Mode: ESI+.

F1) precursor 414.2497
95.0501 (4, C6H7O+), 95.0865 (6, C7H11+), 97.0274 (5), 97.1023 (5, C7H13+), 110.0608 (4), 111.0447 (3), 112.0417 (6), 114.0573 (11), 126.0534 (8), 127.0375 (16), 128.0443 (3), 136.0370 (4), 137.0228 (5), 138.0555 (52, C7H8NO2+), 139.0393 (14, C7H7O3+), 140.0356 (25, C6H6NO3+), 141.0365 (4), 142.0493 (10), 144.0667 (7, C6H10NO3+), 153.0552 (4), 154.0497 (46), 155.0386 (22), 156.0644 (6), 164.0337 (9), 165.0425 (4), 172.0622 (14, C7H10NO4+), 182.0462 (51, C8H8NO4+), 183.0420 (5), 184.0563 (5), 197.1934 (6), 200.0563 (100, C8H10NO5+), 201.0590 (13), 202.0728 (7, C8H12NO5+), 209.0817 (6, C11H13O4+), 218.0680 (65, C8H12NO6+), 219.0714 (4)
Tentative composition C21H36NO7+. RT = 398 s

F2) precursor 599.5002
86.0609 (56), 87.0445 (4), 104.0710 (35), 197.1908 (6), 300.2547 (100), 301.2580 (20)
Possibly a dimer of the ion at 300.2547. Fragments with one fitting formula: 104.0710 C4H10NO2+, 86.0609 C4H8NO+. Candidate ion formulas, none certain: C34H67N2O6+, score 0.27. RT = 424 s

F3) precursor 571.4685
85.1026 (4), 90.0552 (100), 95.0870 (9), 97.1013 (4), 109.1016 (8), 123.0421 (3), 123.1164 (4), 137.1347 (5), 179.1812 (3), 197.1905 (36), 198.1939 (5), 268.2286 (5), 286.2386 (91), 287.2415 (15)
Possibly a dimer of the ion at 286.2386. Fragments with one fitting formula: 109.1016 C8H13+, 90.0552 C3H8NO2+. Candidate ion formulas, none certain: C32H63N2O6+, score 0.14. RT = 431 s

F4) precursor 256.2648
83.0876 (4), 88.0753 (10, C4H10NO+), 102.0924 (9, C5H12NO+), 105.0698 (3), 116.1060 (4), 130.1217 (4), 137.0987 (3), 256.2651 (100, precursor)
[M+H]+ of C16H33NO; a weak lead is amylamine-C11:0, CCCCCCCCCCC(=O)NCCCCC or something close to it. This scan alone may not settle the call. RT = 507 s

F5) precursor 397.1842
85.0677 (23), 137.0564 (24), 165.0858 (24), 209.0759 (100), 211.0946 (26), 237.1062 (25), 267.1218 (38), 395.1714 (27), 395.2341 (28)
Tentative composition C18H30NaO8+. This spectrum alone may not be enough to confirm it. RT = 559 s

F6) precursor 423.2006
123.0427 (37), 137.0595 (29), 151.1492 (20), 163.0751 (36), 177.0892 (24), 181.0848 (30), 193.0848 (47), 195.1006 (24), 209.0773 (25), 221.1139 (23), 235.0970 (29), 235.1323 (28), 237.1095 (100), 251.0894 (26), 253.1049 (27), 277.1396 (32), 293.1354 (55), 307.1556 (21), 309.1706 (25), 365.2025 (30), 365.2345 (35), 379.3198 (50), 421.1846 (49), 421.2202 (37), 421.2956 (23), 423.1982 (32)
Tentative composition C20H32NaO8+. This scan alone may not settle the call. RT = 581 s

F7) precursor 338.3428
81.0708 (42, C6H9+), 83.0861 (93, C6H11+), 85.1019 (15, C6H13+), 86.0614 (18, C4H8NO+), 93.0704 (31, C7H9+), 95.0864 (59, C7H11+), 97.0655 (44, C6H9O+), 97.1012 (100, C7H13+), 100.0767 (47, C5H10NO+), 107.0865 (43, C8H11+), 109.1021 (36, C8H13+), 111.0810 (43, C7H11O+), 111.1173 (43, C8H15+), 114.0915 (60, C6H12NO+), 121.1016 (77, C9H13+), 123.1180 (21, C9H15+), 125.0968 (41, C8H13O+), 128.1091 (28), 135.1172 (71, C10H15+), 137.1321 (16), 139.1120 (32, C9H15O+), 142.1231 (34, C8H16NO+), 149.1336 (75, C11H17+), 150.1356 (17), 153.1286 (22, C10H17O+), 156.1402 (16, C9H18NO+), 163.1490 (42, C12H19+), 170.1551 (19, C10H20NO+), 177.1649 (23, C13H21+), 184.1705 (16, C11H22NO+), 191.1796 (24), 209.0784 (14), 296.3297 (19), 303.3069 (42, C22H39+ loss of H2O + NH3), 321.3154 (36), 338.3420 (69, precursor)
Ion C22H44NO+, likely [M+H]+ of C22H43NO; structure open. RT = 592 s

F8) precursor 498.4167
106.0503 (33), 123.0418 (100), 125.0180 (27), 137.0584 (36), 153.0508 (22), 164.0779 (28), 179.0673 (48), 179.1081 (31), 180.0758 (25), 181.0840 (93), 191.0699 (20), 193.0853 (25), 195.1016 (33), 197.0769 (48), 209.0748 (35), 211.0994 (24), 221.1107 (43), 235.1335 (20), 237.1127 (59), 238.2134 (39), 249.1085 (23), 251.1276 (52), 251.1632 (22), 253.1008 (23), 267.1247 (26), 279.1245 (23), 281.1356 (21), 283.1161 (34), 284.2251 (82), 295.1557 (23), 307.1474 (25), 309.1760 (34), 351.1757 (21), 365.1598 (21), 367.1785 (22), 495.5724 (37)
Tentative composition C29H56NO5+. This scan alone may not settle the call. Some main peaks are unassigned, so the spectrum may be mixed. RT = 593 s

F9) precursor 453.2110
109.0651 (21, C7H9O+), 123.0436 (67), 137.0586 (25, C6H10NaO2+), 139.0749 (17), 153.0566 (20), 181.0841 (60, C8H14NaO3+), 185.1278 (19), 193.0885 (36), 194.0878 (23), 195.0999 (29, C9H16NaO3+), 197.0810 (25, C10H13O4+), 205.0857 (21, C10H14NaO3+), 207.0984 (43), 209.0792 (100, C9H14NaO4+), 223.0947 (20, C10H16NaO4+), 235.1353 (32, C14H19O3+), 237.1065 (26), 249.1100 (21, C12H18NaO4+), 250.1164 (28), 281.1317 (18), 283.1151 (23), 291.1633 (19), 295.1156 (17, C13H20NaO6+), 307.1551 (22, C17H23O5+), 319.1883 (17, C17H28NaO4+), 323.1505 (30, C17H23O6+), 325.1645 (21, C15H26NaO6+), 451.2283 (37)
Ion C21H34NaO9+, likely [M+Na]+ of C21H34O9; structure open. This scan alone may not settle the call. RT = 601 s

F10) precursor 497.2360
121.0633 (33, C6H10NaO+), 123.0417 (82), 137.0578 (43, C6H10NaO2+), 163.0774 (32), 165.0541 (41, C7H10NaO3+), 177.0901 (32, C9H14NaO2+), 179.0665 (29), 181.0859 (53), 191.0688 (25, C9H12NaO3+), 193.0836 (85), 195.1000 (33, C9H16NaO3+), 197.0783 (32), 209.0811 (46, C11H13O4+), 211.0961 (26, C9H16NaO4+), 221.1171 (36, C11H18NaO3+), 223.0942 (58), 235.1296 (34), 237.1108 (100, C11H18NaO4+), 251.0900 (38, C11H16NaO5+), 251.1249 (36), 251.1620 (23, C13H24NaO3+), 253.1065 (44, C11H18NaO5+), 253.1413 (42, C12H22NaO4+), 264.1366 (22, C15H20O4+•), 267.1208 (34, C12H20NaO5+), 279.1566 (32), 281.1379 (29, C13H22NaO5+), 295.1509 (57), 309.1341 (33), 335.1891 (23), 367.1783 (23, C19H27O7+), 369.1895 (23, C17H30NaO7+), 494.5666 (51), 495.2542 (46), 495.3162 (26), 497.2315 (47)
Ion C23H38NaO10+, likely [M+Na]+ of C23H38O10; structure open. This scan alone may not settle the call. RT = 636 s

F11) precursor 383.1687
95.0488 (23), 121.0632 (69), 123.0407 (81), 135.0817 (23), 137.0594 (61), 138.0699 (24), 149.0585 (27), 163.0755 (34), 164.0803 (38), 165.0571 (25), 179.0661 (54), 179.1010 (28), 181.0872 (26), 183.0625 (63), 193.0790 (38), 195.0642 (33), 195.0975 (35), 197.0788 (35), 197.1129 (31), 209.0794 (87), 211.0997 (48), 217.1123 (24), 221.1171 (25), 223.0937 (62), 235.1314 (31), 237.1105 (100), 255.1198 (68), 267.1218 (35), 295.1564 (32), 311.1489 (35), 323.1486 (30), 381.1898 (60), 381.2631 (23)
Tentative composition C17H28NaO8+. This scan alone may not settle the call. RT = 641 s

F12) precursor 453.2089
111.0473 (19), 121.0633 (31, C6H10NaO+), 123.0424 (72), 137.0596 (54, C8H9O2+), 138.0653 (23), 163.0754 (23, C10H11O2+), 165.0871 (30), 179.0665 (27), 181.0856 (40), 195.0994 (20, C9H16NaO3+), 197.0795 (39, C8H14NaO4+), 207.1038 (29, C12H15O3+), 209.0805 (100, C9H14NaO4+), 223.0962 (44, C10H16NaO4+), 235.0887 (23), 235.1312 (44, C12H20NaO3+), 237.1088 (21), 239.1462 (22), 249.1102 (23, C12H18NaO4+), 249.1424 (22), 251.0923 (27, C13H15O5+), 251.1258 (26, C12H20NaO4+), 253.1025 (24), 261.1501 (19, C16H21O3+), 263.1608 (18), 264.1671 (19), 267.1202 (21), 283.1108 (20), 295.1485 (24), 309.1299 (40), 325.1627 (42, C15H26NaO6+), 363.1665 (18, C16H27O9+ loss of C5H7Na), 393.2273 (28), 451.1895 (28), 451.2404 (49), 451.3044 (23)
Tentative composition C21H34NaO9+. This scan alone may not settle the call. RT = 651 s

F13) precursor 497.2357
123.0427 (100), 125.0210 (15, C4H6NaO3+), 137.0595 (28), 139.0708 (12), 163.0729 (28), 177.0898 (24, C9H14NaO2+), 179.0696 (20, C8H12NaO3+), 179.1031 (24), 181.0826 (58), 193.0855 (26, C9H14NaO3+), 195.0987 (30), 197.0811 (32, C10H13O4+), 209.0773 (30), 219.1046 (13), 221.1185 (20, C13H17O3+), 223.0965 (23), 233.1149 (14), 235.1315 (25, C12H20NaO3+), 237.1101 (31, C11H18NaO4+), 251.0885 (16), 251.1292 (18, C14H19O4+), 253.1025 (12, C20H13+), 253.1414 (15, C12H22NaO4+), 255.1215 (27, C11H20NaO5+), 279.1128 (18), 295.1515 (26), 307.1557 (13, C17H23O5+), 309.1326 (15, C14H22NaO6+), 309.1689 (20, C15H26NaO5+), 323.1470 (16, C15H24NaO6+), 325.1618 (25), 365.1579 (13, C17H26NaO7+), 365.1926 (22), 437.2587 (18), 495.2580 (34), 497.2369 (13, precursor)
Tentative composition C23H38NaO10+. This scan alone may not settle the call. RT = 659 s

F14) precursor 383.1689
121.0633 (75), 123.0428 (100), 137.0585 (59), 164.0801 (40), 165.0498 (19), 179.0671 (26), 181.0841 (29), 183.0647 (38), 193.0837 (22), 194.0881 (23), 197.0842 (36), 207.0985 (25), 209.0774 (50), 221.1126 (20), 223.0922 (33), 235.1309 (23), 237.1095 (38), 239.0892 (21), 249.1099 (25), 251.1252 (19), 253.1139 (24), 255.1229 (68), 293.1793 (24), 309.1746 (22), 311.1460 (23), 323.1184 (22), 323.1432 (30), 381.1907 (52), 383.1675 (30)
Neutral losses: C5H8O4 to 251.1252, C6H10O4 to 237.1095. RT = 673 s

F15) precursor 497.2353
123.0421 (100), 124.0491 (19), 137.0584 (43, C6H10NaO2+), 163.0782 (22), 165.0541 (32, C7H10NaO3+), 179.0697 (55, C8H12NaO3+), 179.1034 (29), 181.0851 (79, C8H14NaO3+), 193.0857 (48), 197.0767 (53), 209.0801 (30, C9H14NaO4+), 219.1015 (19, C11H16NaO3+), 221.1144 (36), 223.0980 (35, C12H15O4+), 224.1016 (23), 233.1132 (24), 235.0960 (20, C11H16NaO4+), 235.1344 (56, C14H19O3+), 237.1107 (73, C11H18NaO4+), 239.0918 (26, C12H15O5+), 239.1255 (20), 251.0929 (31, C13H15O5+), 251.1284 (48, C14H19O4+), 253.1129 (22), 253.1383 (24), 277.1407 (22), 293.1370 (20, C14H22NaO5+), 295.1546 (51), 307.1517 (33), 309.1295 (31), 309.1644 (22), 311.1416 (19), 365.1604 (25, C17H26NaO7+), 367.1631 (23, C15H27O10+), 495.2531 (43), 497.2418 (32, precursor)
Ion C23H38NaO10+, likely [M+Na]+ of C23H38O10; structure open. This scan alone may not settle the call. RT = 696 s

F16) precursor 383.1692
121.0620 (51), 123.0431 (74), 139.0755 (33, C8H11O2+), 149.0597 (29, C9H9O2+), 163.0773 (64, C10H11O2+), 179.0688 (65, C8H12NaO3+), 179.1038 (63), 181.0808 (47), 183.0645 (51, C7H12NaO4+), 193.0891 (36), 195.1001 (52, C9H16NaO3+), 196.1017 (34), 197.0785 (31), 205.0843 (32, C10H14NaO3+), 209.0800 (93, C9H14NaO4+), 211.0955 (30, C9H16NaO4+), 221.0757 (28), 223.0911 (60), 235.1314 (43, C12H20NaO3+), 237.1138 (100, C13H17O4+), 249.1125 (36, C14H17O4+), 251.1285 (49, C14H19O4+), 255.1237 (99, C13H19O5+), 269.1400 (28, C14H21O5+), 293.1749 (25, C15H26NaO4+ loss of C2H2O4), 381.1613 (52), 381.1887 (52), 381.2261 (48), 383.1681 (42)
Ion C17H28NaO8+, likely [M+Na]+ of C17H28O8; structure open. RT = 704 s

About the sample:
Instrument: maXis
Study design: Crude synthetic mixtures of N-acyl amides, made with fatty acids of different chain lengths and unsaturation, were analysed by LC-MS/MS. The spectra serve as reference standards for reverse metabolomics searches of public datasets. There is no biological comparison.
Sample: method: LC-MS/MS positive mode, maXis Q-ToF; material: synthetic N-acyl amide mixture from C13:0 fatty acid; run type: standard
Project: Synthetic mixtures of acyl amides
Repository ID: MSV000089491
